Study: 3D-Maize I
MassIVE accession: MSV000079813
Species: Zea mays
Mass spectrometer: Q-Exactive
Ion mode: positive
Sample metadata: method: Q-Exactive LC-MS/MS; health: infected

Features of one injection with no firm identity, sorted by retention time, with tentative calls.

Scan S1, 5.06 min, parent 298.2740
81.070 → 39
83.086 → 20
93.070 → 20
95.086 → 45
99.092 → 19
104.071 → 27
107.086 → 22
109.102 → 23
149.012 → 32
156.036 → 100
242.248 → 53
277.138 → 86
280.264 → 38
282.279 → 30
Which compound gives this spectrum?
Ion formula C18H36NO2+; adduct and structure open. (p = 0.99).
Annotated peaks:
280.264 C18H34NO+ (H2O lost)
242.248 C15H32NO+ (C3H4O lost)
109.102 C8H13+ (C10H23NO2 lost)
107.086 C8H11+ (C10H25NO2 lost)
95.086 C7H11+
93.070 C7H9+
83.086 C6H11+
81.070 C6H9+

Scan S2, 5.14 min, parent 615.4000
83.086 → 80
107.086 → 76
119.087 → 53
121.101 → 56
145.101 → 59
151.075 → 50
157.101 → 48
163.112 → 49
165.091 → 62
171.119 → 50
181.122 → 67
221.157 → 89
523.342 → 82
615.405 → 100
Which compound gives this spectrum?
Tentative composition C40H55O5+. (p = 0.67).
Annotated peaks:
615.405 C40H55O5+ precursor
523.342 C33H47O5+ (C7H8 lost)
181.122 C11H17O2+
165.091 C10H13O2+
163.112 C11H15O+
157.101 C12H13+
151.075 C9H11O2+
145.101 C11H13+
121.101 C9H13+
107.086 C8H11+
83.086 C6H11+

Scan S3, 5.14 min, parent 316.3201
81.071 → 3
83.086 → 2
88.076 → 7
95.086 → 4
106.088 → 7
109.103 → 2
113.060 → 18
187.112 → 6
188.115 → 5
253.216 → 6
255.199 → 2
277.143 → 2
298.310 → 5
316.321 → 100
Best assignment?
Ion formula C19H42NO2+; adduct and structure open. This scan alone may not settle the call.

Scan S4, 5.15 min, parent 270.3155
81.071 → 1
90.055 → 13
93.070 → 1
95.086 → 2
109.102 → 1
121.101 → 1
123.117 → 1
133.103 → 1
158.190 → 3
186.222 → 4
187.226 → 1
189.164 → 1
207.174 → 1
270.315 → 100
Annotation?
Ion formula C18H40N+; adduct and structure open.

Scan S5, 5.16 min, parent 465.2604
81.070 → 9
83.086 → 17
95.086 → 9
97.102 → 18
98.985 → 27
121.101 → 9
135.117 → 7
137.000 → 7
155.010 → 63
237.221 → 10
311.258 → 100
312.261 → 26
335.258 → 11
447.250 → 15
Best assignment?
Tentative composition C22H42O8P+. Likely class: Glycerophospholipids. (p = 0.81).
Annotated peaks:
447.250 C22H40O7P+ (H2O lost)
335.258 C21H35O3+ (CH7O5P lost)
311.258 C19H35O3+ (C3H7O5P lost)
237.221 C16H29O+
155.010 C3H8O5P+
137.000 C3H6O4P+
135.117 C10H15+
121.101 C9H13+
98.985 H4O4P+
97.102 C7H13+
95.086 C7H11+
83.086 C6H11+
81.070 C6H9+

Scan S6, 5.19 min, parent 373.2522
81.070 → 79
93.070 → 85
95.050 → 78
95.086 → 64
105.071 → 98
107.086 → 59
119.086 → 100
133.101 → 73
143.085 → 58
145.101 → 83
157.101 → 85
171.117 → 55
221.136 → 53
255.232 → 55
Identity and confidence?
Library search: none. No formula scored well. Low-mass fragments fit 171.117 C13H15+, 157.101 C12H13+, 145.101 C11H13+, 143.085 C11H11+, 133.101 C10H13+, 119.086 C9H11+, 107.086 C8H11+, 95.086 C7H11+, 95.050 C6H7O+, 93.070 C7H9+, 81.070 C6H9+.

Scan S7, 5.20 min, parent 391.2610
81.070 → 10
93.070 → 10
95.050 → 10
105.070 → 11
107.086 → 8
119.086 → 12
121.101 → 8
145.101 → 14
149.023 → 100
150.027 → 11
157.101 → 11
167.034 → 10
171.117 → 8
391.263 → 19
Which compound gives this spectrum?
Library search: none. Tentative formulas, best first: C20H40O5P+ (score 0.46, explains 95%). Low-mass fragments fit 171.117 C13H15+, 157.101 C12H13+, 145.101 C11H13+, 121.101 C9H13+, 119.086 C9H11+, 107.086 C8H11+, 105.070 C8H9+, 95.050 C6H7O+, 93.070 C7H9+, 81.070 C6H9+.

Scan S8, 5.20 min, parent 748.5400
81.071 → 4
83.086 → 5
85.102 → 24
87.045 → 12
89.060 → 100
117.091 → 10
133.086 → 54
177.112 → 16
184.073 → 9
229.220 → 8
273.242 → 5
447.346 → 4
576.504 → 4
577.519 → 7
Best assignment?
Tentative composition C36H78NO14+. (p = 0.56).
Annotated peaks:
273.242 C16H33O3+
177.112 C8H17O4+
133.086 C6H13O3+
117.091 C6H13O2+
89.060 C4H9O2+
87.045 C4H7O2+
85.102 C6H13+
83.086 C6H11+
Structure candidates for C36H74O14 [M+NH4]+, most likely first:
CCCCCCCCCCOCCOCCOCCOCCOCCOCCOCCOCCOCCOCCOCCOCCOCCO, p=34%
none of these, p=66%

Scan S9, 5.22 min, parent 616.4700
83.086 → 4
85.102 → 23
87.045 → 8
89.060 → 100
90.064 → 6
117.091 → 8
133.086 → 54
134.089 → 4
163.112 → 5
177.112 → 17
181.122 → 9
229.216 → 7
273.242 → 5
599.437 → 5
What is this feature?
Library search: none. No formula scored well. Low-mass fragments fit 133.086 C6H13O3+, 117.091 C6H13O2+, 89.060 C4H9O2+, 87.045 C4H7O2+, 85.102 C6H13+. Commonly read as 133.086 (polyethylene glycol unit), 89.060 (polyethylene glycol unit), though other structures fit.

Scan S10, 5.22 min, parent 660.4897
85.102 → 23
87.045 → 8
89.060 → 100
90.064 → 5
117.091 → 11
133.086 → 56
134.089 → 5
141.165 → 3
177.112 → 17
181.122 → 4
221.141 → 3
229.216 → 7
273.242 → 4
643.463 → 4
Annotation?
Tentatively CCCCCCCCCCOCCOCCOCCOCCOCCOCCOCCOCCOCCOCCOCCO or a related isomer (C32H66O12, [M+NH4]+). (p = 0.58).
Annotated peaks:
229.216 C14H29O2+
177.112 C8H17O4+
133.086 C6H13O3+
117.091 C6H13O2+
89.060 C4H9O2+
87.045 C4H7O2+
85.102 C6H13+
Structure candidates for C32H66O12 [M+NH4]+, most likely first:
CCCCCCCCCCOCCOCCOCCOCCOCCOCCOCCOCCOCCOCCOCCO, p=58%
none of these, p=42%

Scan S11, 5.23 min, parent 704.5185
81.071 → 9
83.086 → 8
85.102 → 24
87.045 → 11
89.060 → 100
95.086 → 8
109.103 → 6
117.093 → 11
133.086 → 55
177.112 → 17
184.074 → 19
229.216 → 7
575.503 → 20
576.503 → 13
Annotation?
Tentative composition C38H75NO8P+. This scan alone may not settle the call. (p = 0.73).
Annotated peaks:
575.503 C37H67O4+ (CH8NO4P lost)
229.216 C14H29O2+
184.074 C5H15NO4P+
95.086 C7H11+
87.045 C4H7O2+
85.102 C6H13+
83.086 C6H11+
Structure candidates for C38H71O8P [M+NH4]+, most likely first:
CCCCCC=CCC=CCCCCCCCC(=O)OC(COC(=O)CCCCCCCCCCCCCCC)COP(=O)(O)OC, p=30%
none of these, p=70%

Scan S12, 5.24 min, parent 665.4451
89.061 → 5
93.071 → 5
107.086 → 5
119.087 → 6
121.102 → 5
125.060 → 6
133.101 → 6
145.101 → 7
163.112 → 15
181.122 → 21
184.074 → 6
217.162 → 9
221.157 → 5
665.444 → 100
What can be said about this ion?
Ion formula C32H66NaO12+; adduct and structure open. Another ion of the same compound would help confirm this.

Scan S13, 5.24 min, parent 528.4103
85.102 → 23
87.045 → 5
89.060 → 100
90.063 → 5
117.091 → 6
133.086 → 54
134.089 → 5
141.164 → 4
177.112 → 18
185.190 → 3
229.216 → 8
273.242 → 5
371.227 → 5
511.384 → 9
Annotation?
Tentatively CCCCCCCCCCOCCOCCOCCOCCOCCOCCOCCOCCO or a related isomer (C26H54O9, [M+NH4]+). (p = 0.69).
Annotated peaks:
511.384 C26H55O9+ (NH3 lost)
371.227 C16H35O9+ (C10H23N lost)
273.242 C16H33O3+
229.216 C14H29O2+
177.112 C8H17O4+
133.086 C6H13O3+
117.091 C6H13O2+
89.060 C4H9O2+
87.045 C4H7O2+
85.102 C6H13+
Structure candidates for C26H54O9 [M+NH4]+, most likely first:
CCCCCCCCCCOCCOCCOCCOCCOCCOCCOCCOCCO, p=69%
none of these, p=31%

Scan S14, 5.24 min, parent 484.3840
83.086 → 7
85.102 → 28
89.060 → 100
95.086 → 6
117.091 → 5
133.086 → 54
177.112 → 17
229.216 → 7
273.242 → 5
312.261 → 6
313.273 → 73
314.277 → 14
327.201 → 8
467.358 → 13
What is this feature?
Tentatively CCCCCCCCCCOCCOCCOCCOCCOCCOCCOCCO or a related isomer (C24H50O8, [M+NH4]+). Likely class: Organooxygen compounds. (p = 0.60).
Annotated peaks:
467.358 C24H51O8+ (NH3 lost)
327.201 C14H31O8+ (C10H23N lost)
229.216 C14H29O2+
177.112 C8H17O4+
133.086 C6H13O3+
117.091 C6H13O2+
95.086 C7H11+
89.060 C4H9O2+
85.102 C6H13+
83.086 C6H11+
Structure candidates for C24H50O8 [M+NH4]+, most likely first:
CCCCCCCCCCOCCOCCOCCOCCOCCOCCOCCO, p=60%
none of these, p=40%

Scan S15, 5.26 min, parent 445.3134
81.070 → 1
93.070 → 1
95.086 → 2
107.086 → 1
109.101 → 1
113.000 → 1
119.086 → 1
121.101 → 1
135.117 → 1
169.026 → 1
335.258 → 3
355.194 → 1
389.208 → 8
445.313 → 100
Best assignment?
Likely formula C22H46O7 ([M+Na]+, ion C22H46NaO7+). Another ion of the same compound would help confirm this. (p = 0.93).
Annotated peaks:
445.313 C22H46NaO7+ precursor
135.117 C10H15+
121.101 C9H13+
119.086 C9H11+
109.101 C8H13+
107.086 C8H11+
95.086 C7H11+
93.070 C7H9+
81.070 C6H9+

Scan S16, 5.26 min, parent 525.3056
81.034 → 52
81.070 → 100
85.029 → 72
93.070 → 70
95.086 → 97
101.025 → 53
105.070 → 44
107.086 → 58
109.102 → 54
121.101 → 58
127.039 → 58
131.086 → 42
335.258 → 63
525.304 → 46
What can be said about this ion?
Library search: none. Tentative formulas, best first: C28H45O9+ (score 0.84, explains 95%). If C28H45O9+: fragments: 335.258 C21H35O3+, 131.086 C10H11+, 127.039 C6H7O3+, 121.101 C9H13+, 109.102 C8H13+, 107.086 C8H11+, 105.070 C8H9+, 95.086 C7H11+, 93.070 C7H9+, 85.029 C4H5O2+, 81.070 C6H9+, 81.034 C5H5O+.

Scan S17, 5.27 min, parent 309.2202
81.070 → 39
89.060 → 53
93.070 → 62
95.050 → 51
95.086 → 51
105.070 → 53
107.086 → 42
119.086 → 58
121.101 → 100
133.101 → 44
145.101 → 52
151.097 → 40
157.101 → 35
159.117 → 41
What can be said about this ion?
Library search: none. No formula scored well. Low-mass fragments fit 159.117 C12H15+, 157.101 C12H13+, 145.101 C11H13+, 133.101 C10H13+, 121.101 C9H13+, 119.086 C9H11+, 107.086 C8H11+, 105.070 C8H9+, 95.086 C7H11+, 95.050 C6H7O+, 93.070 C7H9+, 89.060 C4H9O2+, 81.070 C6H9+. Commonly read as 89.060 (polyethylene glycol unit), though other structures fit.

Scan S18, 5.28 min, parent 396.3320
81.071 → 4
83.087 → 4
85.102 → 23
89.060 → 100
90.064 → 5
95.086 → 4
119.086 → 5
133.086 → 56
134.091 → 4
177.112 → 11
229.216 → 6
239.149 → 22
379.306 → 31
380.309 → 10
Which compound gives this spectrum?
Tentatively 2-[2-[2-[2-(2-decoxyethoxy)ethoxy]ethoxy]ethoxy]ethanol, CCCCCCCCCCOCCOCCOCCOCCOCCO or a related isomer (C20H42O6, [M+NH4]+). Likely class: Organooxygen compounds. (p = 0.50).
Annotated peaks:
379.306 C20H43O6+ (NH3 lost)
239.149 C10H23O6+ (C10H23N lost)
177.112 C8H17O4+
133.086 C6H13O3+
119.086 C9H11+
95.086 C7H11+
89.060 C4H9O2+
85.102 C6H13+
Structure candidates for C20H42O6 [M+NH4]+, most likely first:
2-[2-[2-[2-(2-decoxyethoxy)ethoxy]ethoxy]ethoxy]ethanol, CCCCCCCCCCOCCOCCOCCOCCOCCO, p=50%
CCCCC(C)CCCCOCCOCCOCCOCCOCCO, p=6%
CCCCCCC(C)CCOCCOCCOCCOCCOCCO, p=5%
CC(C)CCCCCCCOCCOCCOCCOCCOCCO, p=4%
CCCCCC(C)CCCOCCOCCOCCOCCOCCO, p=4%
none of these, p=31%

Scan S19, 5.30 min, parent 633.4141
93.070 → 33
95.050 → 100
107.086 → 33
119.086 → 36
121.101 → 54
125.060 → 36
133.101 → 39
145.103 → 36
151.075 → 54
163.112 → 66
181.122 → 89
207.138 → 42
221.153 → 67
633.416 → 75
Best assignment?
Tentative composition C40H57O6+. (p = 0.64).
Annotated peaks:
633.416 C40H57O6+ precursor
221.153 C14H21O2+
207.138 C13H19O2+
181.122 C11H17O2+
163.112 C11H15O+
151.075 C9H11O2+
133.101 C10H13+
125.060 C7H9O2+
121.101 C9H13+
119.086 C9H11+
107.086 C8H11+
95.050 C6H7O+
93.070 C7H9+

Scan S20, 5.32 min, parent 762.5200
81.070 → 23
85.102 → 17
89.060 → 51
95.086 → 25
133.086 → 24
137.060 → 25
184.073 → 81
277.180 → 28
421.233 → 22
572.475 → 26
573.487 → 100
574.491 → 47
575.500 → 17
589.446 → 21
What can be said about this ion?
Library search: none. No formula scored well. Low-mass fragments fit 95.086 C7H11+, 89.060 C4H9O2+, 85.102 C6H13+, 81.070 C6H9+. Commonly read as 89.060 (polyethylene glycol unit), though other structures fit.

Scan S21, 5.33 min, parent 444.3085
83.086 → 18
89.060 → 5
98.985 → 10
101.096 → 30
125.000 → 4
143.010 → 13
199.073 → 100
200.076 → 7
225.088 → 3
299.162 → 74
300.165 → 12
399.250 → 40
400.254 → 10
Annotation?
Likely formula C20H43O7P ([M+NH4]+, ion C20H47NO7P+). (p = 0.85).
Annotated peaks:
399.250 C18H40O7P+ (C2H7N lost)
299.162 C12H28O6P+ (C8H19NO lost)
199.073 C6H16O5P+
143.010 C2H8O5P+
101.096 C6H13O+
98.985 H4O4P+
89.060 C4H9O2+
83.086 C6H11+
Structure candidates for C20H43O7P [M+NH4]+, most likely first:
CCCCCCOCCOP(=O)(OCCOCCCC)OCCOCCCC (in silico), p=10%
none of these, p=90%

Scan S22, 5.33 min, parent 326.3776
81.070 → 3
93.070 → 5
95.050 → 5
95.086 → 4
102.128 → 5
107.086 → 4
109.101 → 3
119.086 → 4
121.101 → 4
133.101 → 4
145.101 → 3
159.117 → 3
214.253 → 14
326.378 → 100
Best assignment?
Ion formula C22H48N+; adduct and structure open. This scan alone may not settle the call.

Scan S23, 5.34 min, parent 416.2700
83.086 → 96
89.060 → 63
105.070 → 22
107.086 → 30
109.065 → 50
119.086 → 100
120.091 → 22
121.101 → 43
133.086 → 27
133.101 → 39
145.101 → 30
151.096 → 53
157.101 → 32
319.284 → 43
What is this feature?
Tentatively 2-[2-(2-dodecoxyethoxy)ethoxy]ethyl hydrogen sulfate, CCCCCCCCCCCCOCCOCCOCCOS(=O)(=O)O or a related isomer (C18H38O7S, [M+NH4]+). This scan alone may not settle the call. (p = 0.52).
Annotated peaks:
319.284 C18H39O4+ (H3NO3S lost)
157.101 C12H13+
151.096 C6H15O4+
145.101 C11H13+
133.101 C10H13+
133.086 C6H13O3+
121.101 C9H13+
119.086 C9H11+
109.065 C7H9O+
107.086 C8H11+
105.070 C8H9+
89.060 C4H9O2+
83.086 C6H11+
Structure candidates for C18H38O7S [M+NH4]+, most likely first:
2-[2-(2-dodecoxyethoxy)ethoxy]ethyl hydrogen sulfate, CCCCCCCCCCCCOCCOCCOCCOS(=O)(=O)O, p=52%
none of these, p=48%

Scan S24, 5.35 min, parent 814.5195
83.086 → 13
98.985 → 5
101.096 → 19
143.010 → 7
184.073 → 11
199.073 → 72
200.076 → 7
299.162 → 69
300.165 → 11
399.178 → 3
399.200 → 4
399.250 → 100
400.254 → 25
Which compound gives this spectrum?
Likely Tri(butoxyethyl)phosphate, CCCCOCCOP(=O)(OCCOCCCC)OCCOCCCC (C18H39O7P, [2M+NH4]+). Likely class: Organic phosphoric acids and derivatives. Another ion of the same compound would help confirm this. (p = 0.84).
Annotated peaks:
399.250 C18H40O7P+
299.162 C12H28O6P+
199.073 C6H16O5P+
184.073 C5H15NO4P+
143.010 C2H8O5P+
101.096 C6H13O+
98.985 H4O4P+
83.086 C6H11+

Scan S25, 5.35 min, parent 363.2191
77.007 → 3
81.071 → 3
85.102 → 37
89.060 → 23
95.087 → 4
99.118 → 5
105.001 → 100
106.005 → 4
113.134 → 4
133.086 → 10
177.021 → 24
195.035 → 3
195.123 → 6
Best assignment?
Tentative composition C21H31O5+. Some main peaks are unassigned, so the spectrum may be mixed.

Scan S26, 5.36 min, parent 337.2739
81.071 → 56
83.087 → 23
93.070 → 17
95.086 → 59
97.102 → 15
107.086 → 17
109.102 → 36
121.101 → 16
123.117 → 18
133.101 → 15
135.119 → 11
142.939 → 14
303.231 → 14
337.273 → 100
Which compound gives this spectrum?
A weak lead: MG 18:2, C21H38O4, [M+H-H2O]+. (p = 0.58).
Annotated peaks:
337.273 C21H37O3+ precursor
303.231 C20H31O2+ (CH6O lost)
133.101 C10H13+
123.117 C9H15+
121.101 C9H13+
109.102 C8H13+
107.086 C8H11+
97.102 C7H13+
95.086 C7H11+
93.070 C7H9+
81.071 C6H9+

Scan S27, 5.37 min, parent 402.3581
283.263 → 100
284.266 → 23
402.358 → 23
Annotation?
Likely 2-hexadecanoyloxyethyl-bis(2-hydroxyethyl)-methylazanium, CCCCCCCCCCCCCCCC(=O)OCC[N+](C)(CCO)CCO or a close isomer (C23H48NO4, [M]+). (p = 0.70).
Annotated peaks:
402.358 C23H48NO4+ precursor
283.263 C18H35O2+ (C5H13NO2 lost)
Structure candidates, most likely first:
2-hexadecanoyloxyethyl-bis(2-hydroxyethyl)-methylazanium, CCCCCCCCCCCCCCCC(=O)OCC[N+](C)(CCO)CCO as [M]+, p=70%
2-[2-[2-(methylamino)ethoxy]ethoxy]ethyl hexadecanoate, CCCCCCCCCCCCCCCC(=O)OCCOCCOCCNC as [M+H]+, p=5%
none of these, p=25%

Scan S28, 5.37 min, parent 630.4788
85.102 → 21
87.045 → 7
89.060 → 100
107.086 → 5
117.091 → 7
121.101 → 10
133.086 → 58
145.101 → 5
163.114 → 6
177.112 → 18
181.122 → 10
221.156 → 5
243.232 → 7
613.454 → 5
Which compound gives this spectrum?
Tentative composition C31H68NO11+. (p = 0.78).
Annotated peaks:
613.454 C31H65O11+ (NH3 lost)
243.232 C15H31O2+
181.122 C11H17O2+
177.112 C8H17O4+
145.101 C11H13+
133.086 C6H13O3+
121.101 C9H13+
117.091 C6H13O2+
107.086 C8H11+
89.060 C4H9O2+
87.045 C4H7O2+
85.102 C6H13+
Structure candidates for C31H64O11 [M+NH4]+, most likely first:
CCCCCCCCCCCOCCOCCOCCOCCOCCOCCOCCOCCOCCOCCO, p=30%
CCCCCCCCCCOCC(C)OCCOCCOCCOCCOCCOCCOCCOCCOCCO (in silico), p=4%
none of these, p=66%

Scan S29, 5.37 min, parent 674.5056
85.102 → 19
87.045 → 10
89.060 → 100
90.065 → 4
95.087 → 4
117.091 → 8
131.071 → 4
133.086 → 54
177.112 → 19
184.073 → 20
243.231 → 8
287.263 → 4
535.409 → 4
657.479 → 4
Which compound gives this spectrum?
Tentatively CCCCCCCCCCCOCCOCCOCCOCCOCCOCCOCCOCCOCCOCCOCCO or a related isomer (C33H68O12, [M+NH4]+). Likely class: Organooxygen compounds. (p = 0.61).
Annotated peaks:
657.479 C33H69O12+ (NH3 lost)
243.231 C15H31O2+
184.073 C9H12O4+•
177.112 C8H17O4+
133.086 C6H13O3+
131.071 C6H11O3+
117.091 C6H13O2+
89.060 C4H9O2+
87.045 C4H7O2+
85.102 C6H13+
Structure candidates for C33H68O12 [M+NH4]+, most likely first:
CCCCCCCCCCCOCCOCCOCCOCCOCCOCCOCCOCCOCCOCCOCCO, p=61%
none of these, p=39%
